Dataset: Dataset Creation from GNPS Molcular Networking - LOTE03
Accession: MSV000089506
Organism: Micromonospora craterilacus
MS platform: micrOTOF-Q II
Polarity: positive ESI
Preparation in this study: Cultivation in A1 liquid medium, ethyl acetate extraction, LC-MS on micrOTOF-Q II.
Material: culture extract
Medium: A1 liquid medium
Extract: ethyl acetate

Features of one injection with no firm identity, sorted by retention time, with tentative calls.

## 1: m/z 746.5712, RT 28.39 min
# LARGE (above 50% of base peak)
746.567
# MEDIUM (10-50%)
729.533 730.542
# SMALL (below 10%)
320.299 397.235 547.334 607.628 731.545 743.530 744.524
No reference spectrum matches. Ranked ion formulas (unconfirmed): C41H81NO8P+ 0.20.

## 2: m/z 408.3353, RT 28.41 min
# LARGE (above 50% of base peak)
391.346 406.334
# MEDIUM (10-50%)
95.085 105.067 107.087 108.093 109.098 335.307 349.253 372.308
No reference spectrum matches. No formula scored well. Small ions: 107.087 C8H11+.

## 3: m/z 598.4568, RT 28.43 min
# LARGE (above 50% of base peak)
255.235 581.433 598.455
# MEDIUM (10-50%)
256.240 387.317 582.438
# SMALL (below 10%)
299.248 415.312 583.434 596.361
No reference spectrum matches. Ranked ion formulas (unconfirmed): C36H60N3O4+ 0.30. Precursor loses NH3 to 581.433.

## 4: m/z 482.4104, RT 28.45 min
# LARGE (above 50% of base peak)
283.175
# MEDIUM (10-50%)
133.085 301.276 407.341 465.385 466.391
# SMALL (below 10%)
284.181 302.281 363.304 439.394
Ion C25H56NO7+, likely [M+NH4]+ of C25H52O7; structure open.
Ranked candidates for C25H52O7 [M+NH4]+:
CCCCCCCCCCCCCOCCOCCOCCOCCOCCOCCO (30%)
CCCCCCCCCCCC(C)OCCOCCOCCOCCOCCOCCO (in silico) (6%)
CCCCCCC(CCCCC)COCCOCCOCCOCCOCCOCCO (3%)
other (61%)
Peak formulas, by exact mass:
m/z 465.385 C25H53O7+
m/z 283.175 C12H27O7+

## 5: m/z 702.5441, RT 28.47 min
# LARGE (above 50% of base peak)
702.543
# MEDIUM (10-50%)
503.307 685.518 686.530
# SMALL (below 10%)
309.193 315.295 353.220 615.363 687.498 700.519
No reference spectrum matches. Ranked ion formulas (unconfirmed): C41H72N3O6+ 0.27. Precursor loses NH3 to 685.518.

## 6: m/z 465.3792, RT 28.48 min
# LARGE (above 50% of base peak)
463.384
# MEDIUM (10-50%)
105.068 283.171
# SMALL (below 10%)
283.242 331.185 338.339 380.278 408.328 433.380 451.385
The ion is C25H53O7+. This ion alone may not settle the call.

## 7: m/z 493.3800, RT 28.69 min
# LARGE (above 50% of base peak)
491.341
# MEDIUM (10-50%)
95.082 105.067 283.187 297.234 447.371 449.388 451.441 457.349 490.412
Tentative composition C26H53O8+. This ion alone may not settle the call. Some main peaks are unassigned, so the spectrum may be mixed.

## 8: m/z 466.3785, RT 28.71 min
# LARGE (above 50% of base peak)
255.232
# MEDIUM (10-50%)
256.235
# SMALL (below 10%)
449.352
Tentatively CCCCCCCCCCCCCC(=O)OCCOCCOCCOCCOCCO or a related isomer (C24H48O7, [M+NH4]+). Class: Fatty Acyls.
Ranked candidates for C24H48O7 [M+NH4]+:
CCCCCCCCCCCCCC(=O)OCCOCCOCCOCCOCCO (67%)
other (33%)
Peak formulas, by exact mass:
m/z 449.352 C24H49O7+
m/z 255.232 C16H31O2+

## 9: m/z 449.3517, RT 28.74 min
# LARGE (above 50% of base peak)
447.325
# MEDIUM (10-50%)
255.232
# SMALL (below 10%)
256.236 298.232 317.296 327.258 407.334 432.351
Tentative composition C24H49O7+. This ion alone may not settle the call.

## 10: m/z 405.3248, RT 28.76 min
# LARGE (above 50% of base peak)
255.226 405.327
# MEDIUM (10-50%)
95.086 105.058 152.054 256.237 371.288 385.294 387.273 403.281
Tentative composition C22H45O6+. This ion alone may not settle the call. Some main peaks are unassigned, so the spectrum may be mixed.

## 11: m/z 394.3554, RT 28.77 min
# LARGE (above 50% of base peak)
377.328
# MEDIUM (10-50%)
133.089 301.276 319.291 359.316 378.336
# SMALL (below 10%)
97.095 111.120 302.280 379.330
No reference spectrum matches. No formula scored well. Precursor loses NH3 to 377.328, H2O + NH3 to 359.316.

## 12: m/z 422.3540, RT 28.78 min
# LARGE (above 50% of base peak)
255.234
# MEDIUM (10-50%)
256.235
The ion is C22H48NO6+. Some main peaks are unassigned, so the spectrum may be mixed.

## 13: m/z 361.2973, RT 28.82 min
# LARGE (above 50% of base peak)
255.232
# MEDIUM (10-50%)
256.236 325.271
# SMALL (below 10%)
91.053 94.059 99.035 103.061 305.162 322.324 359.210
Tentative composition C20H41O5+.
Ranked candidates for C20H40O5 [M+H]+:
2-[2-(2-hydroxyethoxy)ethoxy]ethyl tetradecanoate, CCCCCCCCCCCCCC(=O)OCCOCCOCCO (38%)
2-[2-(2-hydroxyethoxy)ethoxy]ethyl 2-butyl-4-ethyloctanoate, CCCCC(CC)CC(CCCC)C(=O)OCCOCCOCCO (3%)
other (59%)
Peak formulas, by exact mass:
m/z 325.271 C20H37O3+
m/z 255.232 C16H31O2+
m/z 91.053 C7H7+

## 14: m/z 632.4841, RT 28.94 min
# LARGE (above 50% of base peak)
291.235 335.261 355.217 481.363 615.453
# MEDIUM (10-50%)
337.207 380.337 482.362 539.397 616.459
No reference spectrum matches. No formula scored well. Precursor loses NH3 to 615.453.

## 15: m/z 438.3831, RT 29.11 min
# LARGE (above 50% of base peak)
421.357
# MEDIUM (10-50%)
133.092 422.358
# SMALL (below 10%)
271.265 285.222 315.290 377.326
Ion C23H52NO6+, likely [M+NH4]+ of C23H48O6; structure open. Class: Organooxygen compounds. This scan alone may not settle the call.
Ranked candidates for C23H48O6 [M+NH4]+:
2-[2-[2-[2-(2-tridecoxyethoxy)ethoxy]ethoxy]ethoxy]ethanol, CCCCCCCCCCCCCOCCOCCOCCOCCOCCO (17%)
CC(C)CCCCCCCCCCOCCOCCOCCOCCOCCO (6%)
other (77%)
Peak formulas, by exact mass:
m/z 421.357 C23H49O6+
m/z 377.326 C21H45O5+
